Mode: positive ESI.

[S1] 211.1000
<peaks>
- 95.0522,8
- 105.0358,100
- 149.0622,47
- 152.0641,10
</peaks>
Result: Candidate ion formulas, none certain: C8H19O4S+ (score 0.21, explains 66%). Eluted at 4.9 min.

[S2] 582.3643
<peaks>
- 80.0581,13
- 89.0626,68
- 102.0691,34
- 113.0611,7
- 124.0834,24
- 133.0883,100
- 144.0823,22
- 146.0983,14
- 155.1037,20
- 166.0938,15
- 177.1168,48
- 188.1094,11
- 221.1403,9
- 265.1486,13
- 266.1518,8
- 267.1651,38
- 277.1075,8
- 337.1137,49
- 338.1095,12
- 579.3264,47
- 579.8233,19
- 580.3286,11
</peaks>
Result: Ion formula probably C38H48NO4+. This ion alone may not settle the call. Estimated probability 0.51. Eluted at 4.1 min.
Fragment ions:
- 188.1094 = C12H14NO+
- 146.0983 = C10H12N+
- 144.0823 = C10H10N+
- 113.0611 = C6H9O2+

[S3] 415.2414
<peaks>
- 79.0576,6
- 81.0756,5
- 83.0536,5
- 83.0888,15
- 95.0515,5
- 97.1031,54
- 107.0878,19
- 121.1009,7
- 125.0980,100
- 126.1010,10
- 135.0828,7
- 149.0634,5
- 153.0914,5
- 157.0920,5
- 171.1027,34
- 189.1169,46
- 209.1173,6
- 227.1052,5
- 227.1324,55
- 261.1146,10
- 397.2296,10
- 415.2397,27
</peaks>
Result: By mass alone: 125.0980 C8H13O+, 97.1031 C7H13+. Eluted at 4.9 min.

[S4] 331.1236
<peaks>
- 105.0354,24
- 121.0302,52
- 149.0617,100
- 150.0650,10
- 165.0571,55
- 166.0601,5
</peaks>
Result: Candidate ion formulas, none certain: C16H19N4O2S+ (score 0.34, explains 95%). Eluted at 5.1 min.

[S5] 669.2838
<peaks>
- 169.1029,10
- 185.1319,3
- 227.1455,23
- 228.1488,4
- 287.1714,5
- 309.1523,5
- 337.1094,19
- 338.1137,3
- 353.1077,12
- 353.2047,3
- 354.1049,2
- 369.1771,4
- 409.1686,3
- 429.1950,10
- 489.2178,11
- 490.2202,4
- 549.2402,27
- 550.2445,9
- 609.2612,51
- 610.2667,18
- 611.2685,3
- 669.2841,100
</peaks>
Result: Precursor loses C2H4O2 to 609.2612, C6H12O6 to 489.2178. Eluted at 5.3 min.

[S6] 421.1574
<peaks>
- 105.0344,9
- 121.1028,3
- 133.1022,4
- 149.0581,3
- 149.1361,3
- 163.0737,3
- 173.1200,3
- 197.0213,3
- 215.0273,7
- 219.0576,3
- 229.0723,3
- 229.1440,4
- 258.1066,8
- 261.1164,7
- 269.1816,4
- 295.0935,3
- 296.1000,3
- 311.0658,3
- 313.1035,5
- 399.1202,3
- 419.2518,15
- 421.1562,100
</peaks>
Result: By mass alone: 121.1028 C9H13+. Eluted at 4.5 min.

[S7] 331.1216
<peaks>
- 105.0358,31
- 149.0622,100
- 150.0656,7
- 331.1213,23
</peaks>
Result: Ion formula probably C18H19O6+. This scan alone may not settle the call. Some main peaks are unassigned, so the spectrum may be mixed. Eluted at 4.8 min.

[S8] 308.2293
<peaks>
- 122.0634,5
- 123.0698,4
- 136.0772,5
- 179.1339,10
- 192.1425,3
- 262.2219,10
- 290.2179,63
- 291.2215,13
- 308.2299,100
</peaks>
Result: Precursor loses H2O to 290.2179, CH2O2 to 262.2219. Eluted at 4.2 min.

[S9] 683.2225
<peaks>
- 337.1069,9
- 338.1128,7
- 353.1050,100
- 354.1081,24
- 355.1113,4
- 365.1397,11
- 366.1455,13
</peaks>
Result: Candidate ion formulas, none certain: C31H39O17+ (score 0.32, explains 100%). Eluted at 5.2 min.

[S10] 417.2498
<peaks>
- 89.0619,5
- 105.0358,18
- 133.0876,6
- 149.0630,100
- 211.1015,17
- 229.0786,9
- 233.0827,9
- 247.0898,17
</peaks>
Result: Ion formula probably C21H37O8+. This spectrum alone may not be enough to confirm it. Some main peaks are unassigned, so the spectrum may be mixed. Eluted at 3.8 min.

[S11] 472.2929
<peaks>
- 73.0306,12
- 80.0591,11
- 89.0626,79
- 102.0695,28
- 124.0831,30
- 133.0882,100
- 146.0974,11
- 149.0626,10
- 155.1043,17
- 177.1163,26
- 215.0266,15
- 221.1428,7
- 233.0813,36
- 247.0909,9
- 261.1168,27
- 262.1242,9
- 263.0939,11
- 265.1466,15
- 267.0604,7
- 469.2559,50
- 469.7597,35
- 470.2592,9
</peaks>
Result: Ion formula probably C24H42NO8+. This scan alone may not settle the call. Eluted at 3.9 min.

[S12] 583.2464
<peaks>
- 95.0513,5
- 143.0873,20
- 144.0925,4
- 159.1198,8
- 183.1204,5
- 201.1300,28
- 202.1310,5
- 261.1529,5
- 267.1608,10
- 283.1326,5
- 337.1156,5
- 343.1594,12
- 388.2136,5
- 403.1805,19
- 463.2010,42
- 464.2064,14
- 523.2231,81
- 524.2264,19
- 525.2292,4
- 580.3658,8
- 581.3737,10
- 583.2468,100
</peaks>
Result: Ion formula probably C28H39O13+. This scan alone may not settle the call. Estimated probability 0.64. Eluted at 5.1 min.
Fragment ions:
- 523.2231 = C26H35O11+ (loss of C2H4O2)
- 463.2010 = C24H31O9+
- 343.1594 = C13H27O10+
- 337.1156 = C13H21O10+
- 283.1326 = C18H19O3+
- 267.1608 = C15H23O4+
- 201.1300 = C14H17O+
- 143.0873 = C11H11+

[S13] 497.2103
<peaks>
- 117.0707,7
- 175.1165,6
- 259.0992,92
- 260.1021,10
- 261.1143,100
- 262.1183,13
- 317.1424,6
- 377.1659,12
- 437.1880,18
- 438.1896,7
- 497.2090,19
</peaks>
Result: Precursor loses C2H4O2 to 437.1880. Candidate ion formulas, none certain: C27H33N2O5S+ (score 0.14, explains 94%). Eluted at 4.8 min.

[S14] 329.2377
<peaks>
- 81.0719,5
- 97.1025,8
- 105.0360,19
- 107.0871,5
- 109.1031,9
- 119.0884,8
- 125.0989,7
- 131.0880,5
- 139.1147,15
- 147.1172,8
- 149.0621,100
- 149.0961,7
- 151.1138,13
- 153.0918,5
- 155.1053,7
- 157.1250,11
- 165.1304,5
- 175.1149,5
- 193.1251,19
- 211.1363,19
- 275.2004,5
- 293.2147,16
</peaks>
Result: Precursor loses 2 H2O to 293.2147. By mass alone: 151.1138 C10H15O+, 109.1031 C8H13+, 107.0871 C8H11+, 97.1025 C7H13+, 81.0719 C6H9+. Eluted at 5.0 min.

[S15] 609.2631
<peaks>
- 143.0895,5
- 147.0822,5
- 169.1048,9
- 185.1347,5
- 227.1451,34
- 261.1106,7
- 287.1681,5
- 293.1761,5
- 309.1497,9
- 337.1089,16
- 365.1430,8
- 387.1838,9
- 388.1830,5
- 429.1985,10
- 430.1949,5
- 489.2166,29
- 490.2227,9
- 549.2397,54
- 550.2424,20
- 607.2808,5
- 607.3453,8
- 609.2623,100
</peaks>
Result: Precursor loses C2H4O2 to 549.2397, C6H12O6 to 429.1985. Eluted at 5.3 min.

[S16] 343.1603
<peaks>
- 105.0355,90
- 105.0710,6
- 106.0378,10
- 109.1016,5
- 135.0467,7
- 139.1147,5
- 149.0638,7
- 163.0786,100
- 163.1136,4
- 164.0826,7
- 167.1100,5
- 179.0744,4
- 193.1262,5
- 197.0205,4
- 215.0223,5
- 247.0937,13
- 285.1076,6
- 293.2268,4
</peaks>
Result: Ion formula probably C20H24ClN2O+. This scan alone may not settle the call. Some main peaks are unassigned, so the spectrum may be mixed. Eluted at 5.0 min.

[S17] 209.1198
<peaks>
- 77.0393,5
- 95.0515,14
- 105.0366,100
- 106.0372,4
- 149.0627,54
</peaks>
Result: Candidate ion formulas, none certain: C9H21O3S+ (score 0.20, explains 70%). Eluted at 4.0 min.

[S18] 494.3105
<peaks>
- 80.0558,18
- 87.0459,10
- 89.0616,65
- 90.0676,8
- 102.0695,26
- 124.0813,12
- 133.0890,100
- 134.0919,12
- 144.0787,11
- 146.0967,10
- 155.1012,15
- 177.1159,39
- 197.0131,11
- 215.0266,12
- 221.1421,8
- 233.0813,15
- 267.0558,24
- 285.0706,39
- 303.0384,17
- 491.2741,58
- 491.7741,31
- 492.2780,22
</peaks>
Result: By mass alone: 89.0616 C4H9O2+, 87.0459 C4H7O2+. Eluted at 3.9 min.

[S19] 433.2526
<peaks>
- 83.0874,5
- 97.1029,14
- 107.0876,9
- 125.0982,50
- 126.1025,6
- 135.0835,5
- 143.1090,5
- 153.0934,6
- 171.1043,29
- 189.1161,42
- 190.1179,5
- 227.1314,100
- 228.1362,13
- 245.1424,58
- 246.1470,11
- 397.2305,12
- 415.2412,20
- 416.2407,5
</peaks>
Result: Precursor loses H2O to 415.2412, 2 H2O to 397.2305. By mass alone: 125.0982 C8H13O+, 107.0876 C8H11+, 97.1029 C7H13+. Eluted at 4.9 min.

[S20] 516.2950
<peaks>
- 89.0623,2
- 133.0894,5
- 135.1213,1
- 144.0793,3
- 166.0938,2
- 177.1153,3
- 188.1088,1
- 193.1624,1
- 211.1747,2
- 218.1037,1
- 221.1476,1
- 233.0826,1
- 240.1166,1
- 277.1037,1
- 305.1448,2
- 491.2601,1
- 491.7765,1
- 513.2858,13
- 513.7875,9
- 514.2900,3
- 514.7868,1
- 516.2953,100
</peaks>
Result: Ion formula probably C26H46NO7S+. This scan alone may not settle the call. Eluted at 3.9 min.

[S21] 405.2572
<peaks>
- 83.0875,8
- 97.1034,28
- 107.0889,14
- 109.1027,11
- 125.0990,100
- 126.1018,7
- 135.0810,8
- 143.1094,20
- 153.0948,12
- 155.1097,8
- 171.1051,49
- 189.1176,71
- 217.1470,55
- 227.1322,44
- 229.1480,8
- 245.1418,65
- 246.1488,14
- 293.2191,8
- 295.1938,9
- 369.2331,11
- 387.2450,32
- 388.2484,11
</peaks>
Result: Precursor loses H2O to 387.2450, 2 H2O to 369.2331. By mass alone: 109.1027 C8H13+, 83.0875 C6H11+. Eluted at 4.7 min.

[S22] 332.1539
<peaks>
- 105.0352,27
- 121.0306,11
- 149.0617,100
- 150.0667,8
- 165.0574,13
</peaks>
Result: [M+NH4]+ of C18H18O5, probably Diethylene glycol dibenzoate, O=C(OCCOCCOC(=O)c1ccccc1)c1ccccc1. Likely class: Benzene and substituted derivatives. This scan alone may not settle the call. Estimated probability 0.84. Eluted at 5.2 min.
Fragment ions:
- 149.0617 = C9H9O2+ (*CCOC(=O)c1ccccc1)
- 105.0352 = C7H5O+ benzoyl
Candidates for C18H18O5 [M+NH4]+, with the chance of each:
- Diethylene glycol dibenzoate, O=C(OCCOCCOC(=O)c1ccccc1)c1ccccc1 (84%)
- something else (16%)

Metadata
Source: Homo sapiens
Mass spectrometer: maXis
Preparation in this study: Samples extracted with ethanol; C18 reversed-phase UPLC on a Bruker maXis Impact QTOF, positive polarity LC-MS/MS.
Method: C18 RP-UPLC maXis Impact positive mode
Material: skin swab
Clinical group: healthy late preterm infant
Repository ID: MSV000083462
